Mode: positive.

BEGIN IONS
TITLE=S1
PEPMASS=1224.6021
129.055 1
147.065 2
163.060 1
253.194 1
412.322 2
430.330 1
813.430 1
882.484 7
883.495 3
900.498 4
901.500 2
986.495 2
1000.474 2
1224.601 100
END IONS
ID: Precursor loses C12H20O10 to 900.498. Low-mass fragments fit 129.055 C6H9O3+. No confident formula. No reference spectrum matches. Observed at 3.9 min.

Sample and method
Source given for the study: food metagenome
Acquired on: maXis
Material: food and beverage
Extract: ethanol
Method: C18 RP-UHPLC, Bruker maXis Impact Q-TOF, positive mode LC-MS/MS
Title: Global Foodomics dataset 3500
Tags: food
MassIVE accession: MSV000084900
